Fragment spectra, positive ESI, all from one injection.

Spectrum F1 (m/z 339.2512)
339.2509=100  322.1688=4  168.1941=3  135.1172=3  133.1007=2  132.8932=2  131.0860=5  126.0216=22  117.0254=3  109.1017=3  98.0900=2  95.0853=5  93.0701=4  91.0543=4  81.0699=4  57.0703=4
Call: Composition C18H36NaO4+; not identified further. This scan alone may not settle the call. Retention time: 5.1 min.
Fragment ions: 57.0703 = C4H9+ | 81.0699 = C6H9+ | 91.0543 = C7H7+ | 93.0701 = C7H9+ | 95.0853 = C7H11+ | 109.1017 = C8H13+ | 131.0860 = C10H11+ | 133.1007 = C10H13+ | 135.1172 = C10H15+ | 339.2509 = C18H36NaO4+ (precursor)

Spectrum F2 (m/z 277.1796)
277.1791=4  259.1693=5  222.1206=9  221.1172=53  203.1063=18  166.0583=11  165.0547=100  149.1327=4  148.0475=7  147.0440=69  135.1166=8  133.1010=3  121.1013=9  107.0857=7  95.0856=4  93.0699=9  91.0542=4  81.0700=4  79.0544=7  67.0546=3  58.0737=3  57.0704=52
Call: Likely 3,5-Di-tert-butyl-4-hydroxycinnamic acid, (E)-, CC(C)(C)c1cc(C=CC(=O)O)cc(C(C)(C)C)c1O (C17H24O3, [M+H]+). Class: Cinnamic acids and derivatives. Retention time: 5.1 min.
Fragment ions: 57.0704 = C4H9+ (piece *C(C)(C)C) | 79.0544 = C6H7+ | 81.0700 = C6H9+ | 93.0699 = C7H9+ | 107.0857 = C8H11+ | 121.1013 = C9H13+ | 135.1166 = C10H15+ | 147.0440 = C9H7O2+ coumaroyl acylium | 165.0547 = C9H9O3+ | 203.1063 = C13H15O2+ (loss of C4H10O) | 221.1172 = C13H17O3+ (piece *c1cc(C=CC(=O)O)cc(C(C)(C)C)c1O) | 259.1693 = C17H23O2+ (loss of H2O) | 277.1791 = C17H25O3+ (precursor)
Possible structures for C17H24O3 [M+H]+ (probability): 0.70 3,5-Di-tert-butyl-4-hydroxycinnamic acid, (E)-, CC(C)(C)c1cc(C=CC(=O)O)cc(C(C)(C)C)c1O | 0.04 6,8-ditert-butyl-2-hydroxy-2,3-dihydrochromen-4-one, CC(C)(C)c1cc2c(c(C(C)(C)C)c1)OC(O)CC2=O | 0.26 none of these

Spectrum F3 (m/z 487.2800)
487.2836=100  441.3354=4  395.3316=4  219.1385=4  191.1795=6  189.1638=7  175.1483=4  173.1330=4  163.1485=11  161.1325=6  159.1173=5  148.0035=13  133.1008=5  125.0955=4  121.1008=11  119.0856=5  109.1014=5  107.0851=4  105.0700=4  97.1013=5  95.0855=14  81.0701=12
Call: Tentative composition C27H39N2O6+. Retention time: 5.1 min.
Fragment ions: 81.0701 = C6H9+ | 95.0855 = C7H11+ | 97.1013 = C7H13+ | 105.0700 = C8H9+ | 107.0851 = C8H11+ | 109.1014 = C8H13+ | 119.0856 = C9H11+ | 121.1008 = C9H13+ | 125.0955 = C8H13O+ | 133.1008 = C10H13+ | 159.1173 = C12H15+ | 161.1325 = C12H17+ | 163.1485 = C12H19+ | 173.1330 = C13H17+ | 175.1483 = C13H19+ | 189.1638 = C14H21+ | 191.1795 = C14H23+ | 219.1385 = C14H19O2+ | 487.2836 = C27H39N2O6+ (precursor)

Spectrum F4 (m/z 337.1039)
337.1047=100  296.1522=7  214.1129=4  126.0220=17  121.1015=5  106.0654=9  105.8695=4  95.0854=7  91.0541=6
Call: By mass alone: 121.1015 C9H13+, 106.0654 C7H8N+, 95.0854 C7H11+, 91.0541 C7H7+. Often a marker: 91.0541 (benzyl or tropylium); isomers are possible. Candidate ion formulas, none certain: C16H21N2O2S2+, score 0.26; C15H17N2O7+, score 0.14. Retention time: 5.0 min.

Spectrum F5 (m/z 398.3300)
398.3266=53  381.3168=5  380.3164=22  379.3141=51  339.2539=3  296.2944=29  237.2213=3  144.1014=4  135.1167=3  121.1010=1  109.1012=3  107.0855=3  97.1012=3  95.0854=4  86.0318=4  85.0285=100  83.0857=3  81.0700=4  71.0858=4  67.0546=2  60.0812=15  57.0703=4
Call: Tentative composition C23H44NO4+. Retention time: 5.1 min.
Fragment ions: 60.0812 = C3H10N+ | 85.0285 = C4H5O2+ | 95.0854 = C7H11+ | 296.2944 = C19H38NO+ | 398.3266 = C23H44NO4+ (precursor)

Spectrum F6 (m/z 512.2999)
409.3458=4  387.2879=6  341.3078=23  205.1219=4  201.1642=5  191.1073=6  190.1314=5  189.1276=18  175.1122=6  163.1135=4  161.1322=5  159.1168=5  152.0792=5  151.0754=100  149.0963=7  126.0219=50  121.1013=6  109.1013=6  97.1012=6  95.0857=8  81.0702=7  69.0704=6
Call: Ion C27H46NO6S+, likely [M+H]+ of C27H45NO6S; structure open. Retention time: 5.1 min.
Fragment ions: 69.0704 = C5H9+ | 81.0702 = C6H9+ | 95.0857 = C7H11+ | 97.1012 = C7H13+ | 109.1013 = C8H13+ | 121.1013 = C9H13+ | 126.0219 = C2H8NO3S+ | 149.0963 = C10H13O+ | 151.0754 = C9H11O2+ | 159.1168 = C12H15+ | 161.1322 = C12H17+ | 175.1122 = C12H15O+ | 189.1276 = C13H17O+ | 191.1073 = C12H15O2+ | 201.1642 = C15H21+ | 205.1219 = C13H17O2+ | 341.3078 = C24H39N+• | 387.2879 = C25H39O3+
Possible structures for C27H45NO6S [M+H]+ (probability): 0.17 Cc1c(O)cc2c(c1C)OC(C)(CCCC(C)CCCC(C)CCC(=O)NCCS(=O)(=O)O)CC2 (in silico) | 0.83 none of these

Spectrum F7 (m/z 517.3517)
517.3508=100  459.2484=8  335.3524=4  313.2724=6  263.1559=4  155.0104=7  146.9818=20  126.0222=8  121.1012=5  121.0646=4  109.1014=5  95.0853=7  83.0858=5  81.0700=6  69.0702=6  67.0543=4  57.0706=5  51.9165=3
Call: Tentative composition C31H49O6+. This scan alone may not settle the call. Retention time: 5.1 min.

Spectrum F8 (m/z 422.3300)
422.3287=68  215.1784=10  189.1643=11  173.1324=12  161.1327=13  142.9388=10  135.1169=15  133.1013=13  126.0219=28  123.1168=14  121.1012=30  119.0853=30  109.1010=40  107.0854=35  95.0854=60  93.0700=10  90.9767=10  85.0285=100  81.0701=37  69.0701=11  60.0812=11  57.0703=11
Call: By mass alone: 173.1324 C13H17+, 161.1327 C12H17+, 135.1169 C10H15+, 133.1013 C10H13+, 123.1168 C9H15+, 121.1012 C9H13+, 119.0853 C9H11+, 109.1010 C8H13+, 107.0854 C8H11+, 95.0854 C7H11+, 93.0700 C7H9+, 85.0285 C4H5O2+, 81.0701 C6H9+, 69.0701 C5H9+, 60.0812 C3H10N+, 57.0703 C4H9+. Often a marker: 85.0285 (the acylcarnitine marker); isomers are possible. Candidate ion formulas, none certain: C22H48NO4S+, score 0.14. Retention time: 5.1 min.

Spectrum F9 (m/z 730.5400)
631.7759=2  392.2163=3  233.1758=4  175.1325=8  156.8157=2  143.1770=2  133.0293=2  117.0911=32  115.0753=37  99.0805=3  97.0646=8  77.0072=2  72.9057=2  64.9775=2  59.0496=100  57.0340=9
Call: Candidate ion formulas, none certain: C40H77NO8P+, score 0.52; C47H72NO5+, score 0.11. Top candidate: [M+H]+ of C40H76NO8P. Under C40H77NO8P+: fragments: 175.1325 C9H19O3+, 117.0911 C6H13O2+, 115.0753 C6H11O2+, 97.0646 C6H9O+, 59.0496 C3H7O+, 57.0340 C3H5O+. Retention time: 5.1 min.

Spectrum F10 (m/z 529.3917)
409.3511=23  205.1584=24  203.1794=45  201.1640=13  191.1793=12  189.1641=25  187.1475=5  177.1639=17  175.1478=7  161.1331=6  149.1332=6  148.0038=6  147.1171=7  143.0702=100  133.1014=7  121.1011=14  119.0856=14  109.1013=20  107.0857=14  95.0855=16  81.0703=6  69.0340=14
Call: Tentative composition C33H53O5+. Another ion of the same compound would help confirm this. Retention time: 5.0 min.
Fragment ions: 69.0340 = C4H5O+ | 81.0703 = C6H9+ | 95.0855 = C7H11+ | 107.0857 = C8H11+ | 109.1013 = C8H13+ | 119.0856 = C9H11+ | 121.1011 = C9H13+ | 133.1014 = C10H13+ | 143.0702 = C7H11O3+ | 147.1171 = C11H15+ | 149.1332 = C11H17+ | 161.1331 = C12H17+ | 175.1478 = C13H19+ | 177.1639 = C13H21+ | 187.1475 = C14H19+ | 189.1641 = C14H21+ | 191.1793 = C14H23+ | 201.1640 = C15H21+ | 203.1794 = C15H23+ | 205.1584 = C14H21O+

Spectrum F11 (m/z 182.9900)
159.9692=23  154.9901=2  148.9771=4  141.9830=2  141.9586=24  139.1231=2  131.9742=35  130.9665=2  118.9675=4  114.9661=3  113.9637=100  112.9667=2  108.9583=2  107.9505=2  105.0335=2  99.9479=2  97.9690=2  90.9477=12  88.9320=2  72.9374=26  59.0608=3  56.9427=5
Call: Likely inorganic or metal-containing ion. Retention time: 5.1 min.

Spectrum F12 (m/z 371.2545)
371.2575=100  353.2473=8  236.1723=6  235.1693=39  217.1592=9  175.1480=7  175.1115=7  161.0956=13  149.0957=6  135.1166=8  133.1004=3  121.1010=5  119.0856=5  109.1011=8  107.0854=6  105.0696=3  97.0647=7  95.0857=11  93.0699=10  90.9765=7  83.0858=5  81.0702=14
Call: Candidate ion formulas, none certain: C19H35N2O5+, score 0.88; C22H36NaO3+, score 0.10. Top candidate: [M+H]+ of C19H34N2O5. Under C19H35N2O5+: peaks explained: 235.1693 C15H23O2+, 175.1480 C13H19+, 175.1115 C12H15O+, 161.0956 C11H13O+, 149.0957 C10H13O+, 135.1166 C10H15+, 133.1004 C10H13+, 121.1010 C9H13+, 119.0856 C9H11+, 109.1011 C8H13+, 107.0854 C8H11+, 105.0696 C8H9+, 97.0647 C6H9O+, 95.0857 C7H11+, 93.0699 C7H9+, 83.0858 C6H11+, 81.0702 C6H9+. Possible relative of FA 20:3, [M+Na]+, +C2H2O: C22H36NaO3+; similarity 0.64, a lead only. Retention time: 5.1 min.

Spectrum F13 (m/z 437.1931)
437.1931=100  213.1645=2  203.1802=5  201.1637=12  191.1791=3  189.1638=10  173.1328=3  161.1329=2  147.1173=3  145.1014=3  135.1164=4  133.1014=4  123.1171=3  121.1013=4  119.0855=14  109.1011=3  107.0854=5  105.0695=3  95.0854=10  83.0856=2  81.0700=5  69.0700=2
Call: Tentative composition C24H30NaO6+. Retention time: 5.0 min.
Fragment ions: 69.0700 = C5H9+ | 81.0700 = C6H9+ | 83.0856 = C6H11+ | 95.0854 = C7H11+ | 105.0695 = C8H9+ | 107.0854 = C8H11+ | 109.1011 = C8H13+ | 119.0855 = C9H11+ | 121.1013 = C9H13+ | 123.1171 = C9H15+ | 133.1014 = C10H13+ | 135.1164 = C10H15+ | 145.1014 = C11H13+ | 147.1173 = C11H15+ | 161.1329 = C12H17+ | 173.1328 = C13H17+ | 189.1638 = C14H21+ | 191.1791 = C14H23+ | 201.1637 = C15H21+ | 203.1802 = C15H23+ | 213.1645 = C16H21+ | 437.1931 = C24H30NaO6+ (precursor)

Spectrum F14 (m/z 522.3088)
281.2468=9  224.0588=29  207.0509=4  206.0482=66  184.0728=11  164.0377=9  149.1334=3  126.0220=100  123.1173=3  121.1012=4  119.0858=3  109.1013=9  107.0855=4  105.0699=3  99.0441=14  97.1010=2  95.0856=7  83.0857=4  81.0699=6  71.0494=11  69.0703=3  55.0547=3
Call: By mass alone: 109.1013 C8H13+, 95.0856 C7H11+, 81.0699 C6H9+. Candidate ion formulas, none certain: C25H48NO8S+, score 0.45. Retention time: 5.0 min.

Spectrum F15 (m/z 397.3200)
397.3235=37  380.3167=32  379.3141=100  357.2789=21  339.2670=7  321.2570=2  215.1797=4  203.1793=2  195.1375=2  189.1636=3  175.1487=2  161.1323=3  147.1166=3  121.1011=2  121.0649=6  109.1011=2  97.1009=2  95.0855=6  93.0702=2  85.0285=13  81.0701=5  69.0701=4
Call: By mass alone: 95.0855 C7H11+, 85.0285 C4H5O2+, 81.0701 C6H9+. Retention time: 5.0 min.

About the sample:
Source: Mus musculus
Mass spectrometer: Q Exactive
Preparation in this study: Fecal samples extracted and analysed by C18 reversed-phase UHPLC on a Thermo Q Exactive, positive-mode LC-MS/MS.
Run details: latitude and longitude as deposited: 42.06 N, 87.67 W; strain: C57BL/6N; time: day 4 of sleep disruption; material: feces; medium: high-fat diet; method: C18 RP UHPLC, Q Exactive, positive mode; treatment: sleep disruption
Study: ONR MouseStudy
